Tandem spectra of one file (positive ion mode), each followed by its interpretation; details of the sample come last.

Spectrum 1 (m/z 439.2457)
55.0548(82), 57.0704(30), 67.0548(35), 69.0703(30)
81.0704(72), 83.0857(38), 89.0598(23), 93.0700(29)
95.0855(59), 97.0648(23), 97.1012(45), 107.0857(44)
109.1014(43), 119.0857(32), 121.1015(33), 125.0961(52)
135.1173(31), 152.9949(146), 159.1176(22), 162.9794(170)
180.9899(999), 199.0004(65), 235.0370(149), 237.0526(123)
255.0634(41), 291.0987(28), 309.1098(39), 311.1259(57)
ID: C20H40O8P+; most likely C20H39O8P as [M+H]+. No structure assigned. Estimated probability 0.77. Eluted at 5.1 min.
Structure candidates for C20H39O8P [M+H]+, most likely first: CCCCOC(=O)C(CC(=O)OCCCCO)P(=O)(OCCCC)OCCCC (in silico): 12%; CCCCOC(=O)C(CC(=O)OCC(O)CC)P(=O)(OCCCC)OCCCC (in silico): 3%; other: 85%
Assigned peaks: 311.1259: C12H24O7P+; 255.0634: C8H16O7P+; 237.0526: C8H14O6P+; 235.0370: C8H12O6P+; 199.0004: C4H8O7P+; 180.9899: C4H6O6P+; 162.9794: C4H4O5P+; 152.9949: C3H6O5P+; 125.0961: C8H13O+; 109.1014: C8H13+; 107.0857: C8H11+; 97.1012: C7H13+; 95.0855: C7H11+; 81.0704: C6H9+; 55.0548: C4H7+

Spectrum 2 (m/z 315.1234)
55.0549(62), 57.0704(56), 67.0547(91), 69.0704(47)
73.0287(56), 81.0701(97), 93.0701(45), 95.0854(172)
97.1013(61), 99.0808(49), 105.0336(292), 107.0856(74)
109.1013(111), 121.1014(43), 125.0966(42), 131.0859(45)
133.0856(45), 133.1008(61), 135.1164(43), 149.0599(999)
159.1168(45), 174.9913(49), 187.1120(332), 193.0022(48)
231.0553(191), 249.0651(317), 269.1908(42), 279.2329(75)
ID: C18H19O5+; most likely C18H18O5 as [M+H]+. No structure assigned. This scan alone may not settle the call. Estimated probability 0.73. Eluted at 5.1 min.
Structure candidates for C18H18O5 [M+H]+, most likely first: Diethylene glycol dibenzoate, O=C(OCCOCCOC(=O)c1ccccc1)c1ccccc1: 25%; other: 75%
Assigned peaks: 187.1120: C13H15O+; 159.1168: C12H15+; 149.0599: C9H9O2+; 135.1164: C10H15+; 133.1008: C10H13+; 131.0859: C10H11+; 125.0966: C8H13O+; 121.1014: C9H13+; 109.1013: C8H13+; 107.0856: C8H11+; 105.0336: C7H5O+; 99.0808: C6H11O+; 97.1013: C7H13+; 95.0854: C7H11+; 93.0701: C7H9+; 81.0701: C6H9+; 73.0287: C3H5O2+; 69.0704: C5H9+; 67.0547: C5H7+; 57.0704: C4H9+; 55.0549: C4H7+

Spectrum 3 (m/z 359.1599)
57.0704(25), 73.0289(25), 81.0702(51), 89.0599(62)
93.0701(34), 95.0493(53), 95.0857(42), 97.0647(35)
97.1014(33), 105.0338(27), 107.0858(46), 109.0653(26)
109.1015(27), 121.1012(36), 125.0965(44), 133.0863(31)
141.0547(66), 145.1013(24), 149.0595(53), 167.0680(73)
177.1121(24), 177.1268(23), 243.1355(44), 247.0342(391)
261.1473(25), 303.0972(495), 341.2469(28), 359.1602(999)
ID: Best ion formula, uncertain: C15H29NaO6P+. This scan alone may not settle the call. Estimated probability 0.69. Eluted at 5.1 min.
Structure candidates for C15H29O6P [M+Na]+, most likely first: CC(C)(C)OP(=O)(CCCC(=O)OCC1CO1)OC(C)(C)C: 17%; CC(CC(=O)OCC1CO1)P(=O)(OC(C)(C)C)OC(C)(C)C: 4%; other: 79%
Assigned peaks: 359.1602: C15H29NaO6P+ (precursor); 303.0972: C11H21NaO6P+ (loss of C4H8); 247.0342: C7H13NaO6P+; 177.1268: C12H17O+; 167.0680: C7H12NaO3+; 149.0595: C9H9O2+; 145.1013: C11H13+; 141.0547: C7H9O3+; 133.0863: C6H13O3+; 125.0965: C8H13O+; 121.1012: C9H13+; 109.1015: C8H13+; 109.0653: C7H9O+; 107.0858: C8H11+; 105.0338: C7H5O+; 97.1014: C7H13+; 97.0647: C6H9O+; 95.0857: C7H11+; 95.0493: C6H7O+; 93.0701: C7H9+; 89.0599: C4H9O2+; 81.0702: C6H9+; 73.0289: C3H5O2+; 57.0704: C4H9+

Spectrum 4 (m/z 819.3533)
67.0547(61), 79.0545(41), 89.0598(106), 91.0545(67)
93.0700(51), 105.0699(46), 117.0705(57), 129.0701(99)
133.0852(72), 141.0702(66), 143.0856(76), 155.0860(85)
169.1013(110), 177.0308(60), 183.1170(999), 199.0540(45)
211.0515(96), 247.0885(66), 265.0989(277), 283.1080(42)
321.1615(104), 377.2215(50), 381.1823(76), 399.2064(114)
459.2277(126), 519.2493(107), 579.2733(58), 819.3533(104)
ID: By mass alone: 169.1013 C13H13+, 155.0860 C12H11+, 143.0856 C11H11+, 141.0702 C11H9+, 129.0701 C10H9+, 117.0705 C9H9+, 93.0700 C7H9+, 91.0545 C7H7+, 89.0598 C4H9O2+, 67.0547 C5H7+. Eluted at 5.1 min.

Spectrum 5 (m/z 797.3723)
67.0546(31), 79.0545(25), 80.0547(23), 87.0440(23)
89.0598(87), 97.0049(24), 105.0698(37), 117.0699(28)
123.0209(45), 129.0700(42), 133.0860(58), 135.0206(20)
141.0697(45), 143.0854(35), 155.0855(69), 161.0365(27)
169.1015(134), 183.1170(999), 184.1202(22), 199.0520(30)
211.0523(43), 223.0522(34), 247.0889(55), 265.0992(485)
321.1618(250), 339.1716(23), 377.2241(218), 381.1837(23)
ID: By mass alone: 169.1015 C13H13+, 155.0855 C12H11+, 133.0860 C6H13O3+, 89.0598 C4H9O2+. Eluted at 5.1 min.

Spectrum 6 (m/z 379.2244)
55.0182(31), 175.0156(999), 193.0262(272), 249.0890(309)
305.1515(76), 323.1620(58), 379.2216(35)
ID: Tentative formulas, best first: C18H36O6P+ (score 0.67, explains 100%); C23H32NaO3+ (score 0.10, explains 100%). If right, neutral C18H35O6P, [M+H]+. Under C18H36O6P+: assigned ions: 323.1620 C14H28O6P+, 305.1515 C14H26O5P+, 249.0890 C10H18O5P+, 193.0262 C6H10O5P+, 175.0156 C6H8O4P+. Eluted at 5.1 min.

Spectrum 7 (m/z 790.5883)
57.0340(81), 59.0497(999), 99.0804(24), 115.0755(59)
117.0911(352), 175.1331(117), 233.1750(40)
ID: Likely CC(O)COC(C)COC(C)COC(C)COC(C)COC(C)COC(C)COC(C)COC(C)COC(C)COC(C)COC(C)COC(C)CO (C39H80O14, [M+NH4]+). Class: Organooxygen compounds. Estimated probability 0.77. Eluted at 5.2 min.
Structure candidates for C39H80O14 [M+NH4]+, most likely first: CC(O)COC(C)COC(C)COC(C)COC(C)COC(C)COC(C)COC(C)COC(C)COC(C)COC(C)COC(C)COC(C)CO: 77%; other: 23%
Assigned peaks: 233.1750: C12H25O4+; 175.1331: C9H19O3+; 117.0911: C6H13O2+; 115.0755: C6H11O2+; 59.0497: C3H7O+; 57.0340: C3H5O+

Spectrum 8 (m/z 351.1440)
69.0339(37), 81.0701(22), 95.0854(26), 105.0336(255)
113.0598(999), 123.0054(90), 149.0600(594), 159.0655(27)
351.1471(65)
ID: C18H23O7+; most likely C18H22O7 as [M+H]+. No structure assigned. Class: Benzene and substituted derivatives. Estimated probability 0.86. Eluted at 5.2 min.
Structure candidates for C18H22O7 [M+H]+, most likely first: C=C(C)C(=O)OCCOC(=O)CCOCCOC(=O)c1ccccc1 (in silico): 11%; C=C(C)C(=O)OCCOCCOCCOC(=O)C(=O)c1ccccc1: 7%; other: 82%
Assigned peaks: 351.1471: C18H23O7+ (precursor); 149.0600: C9H9O2+; 113.0598: C6H9O2+; 105.0336: C7H5O+

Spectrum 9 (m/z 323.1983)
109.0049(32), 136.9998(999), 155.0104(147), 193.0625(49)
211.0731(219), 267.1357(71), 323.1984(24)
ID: Likely butyl 3-dibutoxyphosphorylpropanoate, CCCCOC(=O)CCP(=O)(OCCCC)OCCCC (C15H31O5P, [M+H]+). Class: Organic phosphonic acids and derivatives. Estimated probability 0.73. Eluted at 5.2 min.
Structure candidates for C15H31O5P [M+H]+, most likely first: butyl 3-dibutoxyphosphorylpropanoate, CCCCOC(=O)CCP(=O)(OCCCC)OCCCC: 73%; other: 27%
Assigned peaks: 323.1984: C15H32O5P+ (precursor); 267.1357: C11H24O5P+ (loss of C4H8); 211.0731: C7H16O5P+; 193.0625: C7H14O4P+; 155.0104: C3H8O5P+; 136.9998: C3H6O4P+

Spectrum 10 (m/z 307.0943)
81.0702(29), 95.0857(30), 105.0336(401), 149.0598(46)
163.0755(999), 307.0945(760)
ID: C17H16NaO4+; most likely C17H16O4 as [M+Na]+. No structure assigned. Estimated probability 0.89. Eluted at 5.2 min.
Structure candidates for C17H16O4 [M+Na]+, most likely first: CC(COC(=O)c1ccccc1)OC(=O)c1ccccc1: 47%; 3-benzoyloxypropyl benzoate, O=C(OCCCOC(=O)c1ccccc1)c1ccccc1: 14%; other: 39%
Assigned peaks: 307.0945: C17H16NaO4+ (precursor); 163.0755: C10H11O2+; 149.0598: C9H9O2+; 105.0336: C7H5O+

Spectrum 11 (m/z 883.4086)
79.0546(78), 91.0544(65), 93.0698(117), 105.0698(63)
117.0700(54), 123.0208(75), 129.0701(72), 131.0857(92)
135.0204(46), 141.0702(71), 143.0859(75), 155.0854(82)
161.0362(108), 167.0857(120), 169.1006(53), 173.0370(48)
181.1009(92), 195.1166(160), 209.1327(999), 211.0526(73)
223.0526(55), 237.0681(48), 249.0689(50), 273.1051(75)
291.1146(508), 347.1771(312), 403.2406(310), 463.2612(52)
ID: By mass alone: 155.0854 C12H11+, 143.0859 C11H11+, 141.0702 C11H9+, 131.0857 C10H11+, 129.0701 C10H9+, 117.0700 C9H9+, 105.0698 C8H9+, 93.0698 C7H9+, 91.0544 C7H7+, 79.0546 C6H7+. Eluted at 5.2 min.

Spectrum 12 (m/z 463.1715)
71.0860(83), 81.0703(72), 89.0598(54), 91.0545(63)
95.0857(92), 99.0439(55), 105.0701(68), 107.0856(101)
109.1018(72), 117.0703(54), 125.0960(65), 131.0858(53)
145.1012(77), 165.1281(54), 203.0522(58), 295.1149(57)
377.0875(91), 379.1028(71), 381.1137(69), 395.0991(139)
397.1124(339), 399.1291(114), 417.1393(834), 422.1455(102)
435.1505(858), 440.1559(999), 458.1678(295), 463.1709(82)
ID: By mass alone: 165.1281 C11H17O+, 145.1012 C11H13+, 131.0858 C10H11+, 125.0960 C8H13O+, 117.0703 C9H9+, 109.1018 C8H13+, 107.0856 C8H11+, 105.0701 C8H9+, 99.0439 C5H7O2+, 95.0857 C7H11+, 91.0545 C7H7+, 89.0598 C4H9O2+, 81.0703 C6H9+, 71.0860 C5H11+. Eluted at 5.2 min.

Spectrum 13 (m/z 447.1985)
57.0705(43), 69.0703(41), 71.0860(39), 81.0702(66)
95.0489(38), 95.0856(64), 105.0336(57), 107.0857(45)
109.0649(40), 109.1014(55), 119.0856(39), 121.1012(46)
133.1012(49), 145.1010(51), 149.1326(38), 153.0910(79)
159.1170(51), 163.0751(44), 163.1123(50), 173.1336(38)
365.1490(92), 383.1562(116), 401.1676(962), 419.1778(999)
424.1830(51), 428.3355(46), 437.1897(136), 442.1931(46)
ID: By mass alone: 163.1123 C11H15O+, 159.1170 C12H15+, 145.1010 C11H13+, 109.1014 C8H13+, 95.0856 C7H11+, 81.0702 C6H9+. Eluted at 5.3 min.

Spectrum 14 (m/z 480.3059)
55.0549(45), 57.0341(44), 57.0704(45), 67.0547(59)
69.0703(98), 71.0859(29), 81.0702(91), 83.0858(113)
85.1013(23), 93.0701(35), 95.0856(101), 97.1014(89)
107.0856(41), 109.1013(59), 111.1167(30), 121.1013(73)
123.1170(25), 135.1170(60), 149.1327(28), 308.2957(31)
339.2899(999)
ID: By mass alone: 135.1170 C10H15+, 121.1013 C9H13+, 109.1013 C8H13+, 97.1014 C7H13+, 95.0856 C7H11+, 83.0858 C6H11+, 81.0702 C6H9+, 69.0703 C5H9+, 67.0547 C5H7+. Eluted at 5.3 min.

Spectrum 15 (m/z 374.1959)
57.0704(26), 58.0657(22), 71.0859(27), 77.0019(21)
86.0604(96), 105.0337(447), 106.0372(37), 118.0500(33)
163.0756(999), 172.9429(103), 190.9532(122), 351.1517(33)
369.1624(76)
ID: Best ion formula, uncertain: C21H28NO5+. Estimated probability 0.66. Eluted at 5.3 min.
Assigned peaks: 163.0756: C10H11O2+; 105.0337: C7H5O+

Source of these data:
Organism: Homo sapiens
Mass spectrometer: Q Exactive
Preparation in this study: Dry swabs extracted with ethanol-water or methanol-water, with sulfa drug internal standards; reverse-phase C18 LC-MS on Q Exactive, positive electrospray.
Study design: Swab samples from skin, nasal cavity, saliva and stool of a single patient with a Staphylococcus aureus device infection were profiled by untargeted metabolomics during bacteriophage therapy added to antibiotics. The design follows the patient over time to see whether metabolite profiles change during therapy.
Sample: method: C18 reverse phase, positive ESI, Q Exactive; material: saliva swab; clinical group: Staphylococcus aureus device infection; time: day 1; extract: methanol-water (4:1); treatment: bacteriophage therapy with antibiotics
Study: Bacteriophage
